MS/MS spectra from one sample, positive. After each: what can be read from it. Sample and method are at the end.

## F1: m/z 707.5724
95.0877 22
184.0752 999
185.0790 62
186.0810 20
266.2848 23
267.2895 27
280.2770 32
298.3141 30
322.3120 28
339.2931 198
340.2968 300
341.3001 180
342.3014 24
364.2665 41 C25H34NO+
365.2652 44
366.2690 37
548.5458 34
563.5364 27
564.5394 443 C36H70NO3+
565.5443 192
566.5555 511
567.5591 268
568.5629 47
The ion is C38H80N2O7P+. A better scan would help confirm this. Elutes at 8.1 min.

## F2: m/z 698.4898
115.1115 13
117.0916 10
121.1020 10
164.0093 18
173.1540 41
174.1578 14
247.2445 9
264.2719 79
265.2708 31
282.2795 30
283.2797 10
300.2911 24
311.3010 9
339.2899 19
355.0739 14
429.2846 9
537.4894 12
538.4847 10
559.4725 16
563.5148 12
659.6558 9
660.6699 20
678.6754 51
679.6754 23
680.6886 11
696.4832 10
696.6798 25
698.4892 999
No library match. Formula: undetermined. By mass alone: 121.1020 C9H13+, 117.0916 C6H13O2+. Elutes at 9.9 min.

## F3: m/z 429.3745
84.0820 45
119.0875 67
123.0832 50
135.0804 106 C9H11O+
137.0953 92
149.0983 88
163.1133 258 C11H15O+
165.0922 999 C10H13O2+
166.0963 99
175.1091 60
177.0942 145
177.1273 50 C12H17O+
191.1087 108
192.1119 52
201.1272 48 C14H17O+
205.1242 162
206.1275 52
219.1388 59 C14H19O2+
247.1711 64 C16H23O2+
311.2967 115 C20H39O2+
427.2922 53
The ion is C29H49O2+. A better scan would help confirm this. Elutes at 9.9 min.
Candidates for C29H48O2 [M+H]+, with the chance of each: 0.30 C=C(C)CCCC(C)CCCC(C)CCCC1(C)CCc2c(C)c(O)c(C)c(C)c2O1; 0.03 C=C(C)C(CCC(C)CCCC(C)C)CCC1(C)CCc2c(C)c(O)c(C)c(C)c2O1; 0.67 other

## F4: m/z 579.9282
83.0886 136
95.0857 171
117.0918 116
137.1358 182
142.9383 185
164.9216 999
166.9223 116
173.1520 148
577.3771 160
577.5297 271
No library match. Formula: undetermined. By mass alone: 117.0918 C6H13O2+, 95.0857 C7H11+. Elutes at 9.3 min.

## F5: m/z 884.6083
184.0726 184
264.2703 38 C18H34N+
283.0206 428
284.0306 50
284.3013 52
286.9900 87
305.9819 307
306.9786 104
307.9820 51
341.3054 126 C21H41O3+
342.3145 36
538.5239 139 C34H68NO3+
539.5283 111
540.5308 59
556.5316 42 C34H70NO4+
557.5427 35
558.5391 40
599.5097 39
603.5369 99 C39H71O4+
604.5436 66 C35H75NO4P+
627.5349 343 C41H71O4+
628.5397 71
748.5176 37
880.4869 33
881.4879 257
882.4851 71
882.5331 87
884.6078 999 C48H87NO11P+ precursor
Best ion formula, uncertain: C48H87NO11P+. A better scan would help confirm this. Elutes at 9.5 min.

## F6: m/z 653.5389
81.0706 83 C6H9+
95.0868 161 C7H11+
107.0856 98 C8H11+
109.1014 118 C8H13+
121.1033 75
123.1184 61
133.1049 58
135.1168 83 C10H15+
137.1333 75 C10H17+
147.1173 113 C11H15+
149.1362 63
151.1500 61
163.1497 49 C12H19+
175.1471 68
203.1817 57
245.2289 125
261.2224 99 C18H29O+
263.2395 212
335.2580 65 C21H35O3+
337.2757 999 C21H37O3+
338.2792 214
339.2901 142 C21H39O3+
525.4697 105 C36H61O2+
599.5075 735 C39H67O4+ loss of 3 H2O
600.5130 307
601.5093 80
617.5150 342 C39H69O5+ loss of 2 H2O
618.5269 151 C39H70O5+•
Best ion formula, uncertain: C39H73O7+. Elutes at 9.1 min.

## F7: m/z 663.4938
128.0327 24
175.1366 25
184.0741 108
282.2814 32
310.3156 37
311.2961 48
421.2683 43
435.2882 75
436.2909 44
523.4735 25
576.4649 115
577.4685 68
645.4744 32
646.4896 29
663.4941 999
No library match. Ranked ion formulas (unconfirmed): C36H68N2NaO7+ 0.10. Elutes at 9.9 min.

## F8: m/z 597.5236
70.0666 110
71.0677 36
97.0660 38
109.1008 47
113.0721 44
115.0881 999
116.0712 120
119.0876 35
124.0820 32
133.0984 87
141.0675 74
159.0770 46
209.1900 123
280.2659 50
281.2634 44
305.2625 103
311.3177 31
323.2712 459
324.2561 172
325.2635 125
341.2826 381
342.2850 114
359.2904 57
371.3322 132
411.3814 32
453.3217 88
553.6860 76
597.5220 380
C35H69N2O5+; most likely C35H68N2O5 as [M+H]+. No structure assigned. Elutes at 8.8 min.

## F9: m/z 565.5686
281.2964 165 C18H37N2+
282.2810 972 C18H36NO+
283.2845 201
299.3069 220 C18H39N2O+
300.3107 44
309.3286 154 C20H41N2+
310.3123 999 C20H40NO+
311.3149 232
312.3188 24
327.3384 223 C20H43N2O+
328.3417 54
565.5674 68 C36H73N2O2+ precursor
Likely N-[2-(hexadecanoylamino)ethyl]octadecanamide, CCCCCCCCCCCCCCCCCC(=O)NCCNC(=O)CCCCCCCCCCCCCCC or a close isomer (C36H72N2O2, [M+H]+). Elutes at 9.8 min.
Candidates for C36H72N2O2 [M+H]+, with the chance of each: 0.73 N-[2-(hexadecanoylamino)ethyl]octadecanamide, CCCCCCCCCCCCCCCCCC(=O)NCCNC(=O)CCCCCCCCCCCCCCC; 0.27 other

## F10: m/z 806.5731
86.0977 90 C5H12N+
109.1014 40 C8H13+
146.9828 999
164.9924 64
184.0747 859 C5H15NO4P+
185.0781 37
207.9995 186
263.2270 25
465.2413 28
467.2553 50
601.5186 273 C39H69O4+
602.5251 121
603.5270 36
623.5035 895
624.5088 373
625.5106 122
626.5132 48
628.6041 36
719.4632 29
738.5556 29
747.4964 569 C43H72O8P+ loss of C3H9N
748.5011 308
749.5132 54 C43H74O8P+ loss of C3H7N
750.4973 28
752.5992 43
753.5975 29
803.5309 31
806.5689 978 C46H81NO8P+ precursor
The ion is C46H81NO8P+. Class: Glycerophospholipids. Elutes at 9.7 min.

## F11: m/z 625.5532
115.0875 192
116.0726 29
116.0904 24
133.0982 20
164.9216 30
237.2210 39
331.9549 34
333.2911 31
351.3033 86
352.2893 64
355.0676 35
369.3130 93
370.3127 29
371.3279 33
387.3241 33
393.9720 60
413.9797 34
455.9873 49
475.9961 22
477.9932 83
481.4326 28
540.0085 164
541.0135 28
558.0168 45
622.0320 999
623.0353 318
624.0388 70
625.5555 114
The ion is C37H73N2O5+. Much of the strong signal is not assigned to this ion. Elutes at 9.3 min.

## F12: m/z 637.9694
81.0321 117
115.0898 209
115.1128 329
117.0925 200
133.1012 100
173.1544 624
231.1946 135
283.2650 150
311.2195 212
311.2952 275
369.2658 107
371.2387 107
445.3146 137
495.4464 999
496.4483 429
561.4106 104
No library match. Formula: undetermined. By mass alone: 173.1544 C10H21O2+, 133.1012 C10H13+, 115.1128 C7H15O+. Elutes at 9.6 min.

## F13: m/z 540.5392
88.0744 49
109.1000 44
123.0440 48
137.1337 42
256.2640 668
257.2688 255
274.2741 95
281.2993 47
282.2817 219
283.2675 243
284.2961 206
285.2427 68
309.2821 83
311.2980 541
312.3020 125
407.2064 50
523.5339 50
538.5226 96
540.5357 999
Best ion formula, uncertain: C34H70NO3+. A better scan would help confirm this. Elutes at 9.4 min.

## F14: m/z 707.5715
95.0868 23
109.1039 21
125.0010 26
184.0751 999
185.0781 73
267.2899 32
279.2703 26
280.2743 39
280.3021 21
298.3138 25
322.3129 48 C21H40NO+
339.2931 187
340.2964 318
341.2993 195
342.3016 28
364.2628 22
365.2708 36
366.2689 26
548.5478 23
563.5319 44
564.5406 426
565.5430 200
566.5554 669 C36H72NO3+
567.5589 306
568.5640 58
The ion is C38H80N2O7P+. A better scan would help confirm this. Elutes at 8.2 min.

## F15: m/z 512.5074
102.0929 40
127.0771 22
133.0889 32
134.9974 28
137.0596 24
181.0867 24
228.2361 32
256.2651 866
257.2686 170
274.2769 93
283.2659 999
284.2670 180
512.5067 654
Best ion formula, uncertain: C32H66NO3+. A better scan would help confirm this. Elutes at 8.9 min.

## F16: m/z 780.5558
86.0979 130
93.0719 24
146.9832 899 C2H5NaO4P+
147.9874 27
164.9917 29
184.0746 382
185.0772 25
208.0014 25
239.2395 33
387.2904 42 C25H39O3+
388.2939 21
389.3138 44
465.2361 61
575.5060 443 C37H67O4+
576.5095 182
577.5146 40
597.4884 750
598.4907 426
599.4938 81
600.5043 23
639.5754 35
721.4826 691 C39H71NaO8P+ loss of C3H9N
722.4843 356
723.4873 102
734.5097 53 C40H74NNaO7P+ loss of C2H6O
777.5720 112
778.5784 66
780.5554 999 C42H80NNaO8P+ precursor
Tentatively the lipid PC 34:2 (C42H80NO8P, [M+Na]+). Elutes at 9.2 min.

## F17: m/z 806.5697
86.0977 80 C5H12N+
109.1011 18
125.0027 30
146.9824 728
184.0742 642 C5H15NO4P+
185.0788 67
207.9990 164
339.2885 24
441.2381 20
465.2425 45 C25H38O6P+
502.3233 30
563.5489 21
601.5200 215 C39H69O4+
602.5241 107
603.5360 53 C39H71O4+
623.5026 667 C34H72O7P+
624.5067 358
625.5148 70
626.5159 19
627.5236 18
628.6014 22
720.4599 21
747.4941 554
748.5060 246 C43H73O8P+•
749.5103 60
751.5286 18
752.5970 43
806.5690 999 C46H81NO8P+ precursor
The ion is C46H81NO8P+. Elutes at 9.7 min.

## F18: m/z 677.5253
85.1024 30
111.1171 34
123.1149 23
184.0745 258 C5H15NO4P+
252.2668 38
253.2209 25
264.2727 54
270.2855 33
282.2820 54
284.2982 29
294.2795 35
308.2973 43 C20H38NO+
313.2737 23
326.3083 68
494.5020 26
495.4952 29
518.4960 30
520.5081 52
536.5071 999 C34H66NO3+
537.5075 617
538.5206 849 C34H68NO3+
539.5234 236
540.5365 36
577.5317 45
578.5258 22
674.5065 33
675.5085 41
677.5225 29 C36H74N2O7P+ precursor
Best ion formula, uncertain: C36H74N2O7P+. Elutes at 9.4 min.

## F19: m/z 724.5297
95.0864 48 C7H11+
107.0861 39
109.1020 32
119.0866 54 C9H11+
121.1021 48 C9H13+
129.0556 53 C6H9O3+
131.0868 35
133.1017 57 C10H13+
135.1176 49 C10H15+
147.1173 38
171.1182 35
184.0744 48 C5H15NO4P+
203.1801 117 C15H23+
266.2863 100 C18H36N+
269.2280 66 C20H29+
279.2694 135 C19H35O+
280.2727 33
330.2794 47 C22H36NO+
337.2752 77 C21H37O3+
361.2752 921 C23H37O3+
362.2791 267
363.2815 38
364.2631 245 C18H39NO4P+
365.2666 58
438.2984 31
583.5106 81 C39H67O3+
584.5135 38
722.5556 999
The ion is C41H75NO7P+. Class: Glycerophospholipids. Elutes at 9.8 min.

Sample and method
Source: Homo sapiens
MS platform: maXis
Extract: methanol
Treatment: before tooth brushing
Material: saliva
Time: time point 1
Project: SEED - Saliva Metabolomics
Keywords: SEED, Saliva
Accession: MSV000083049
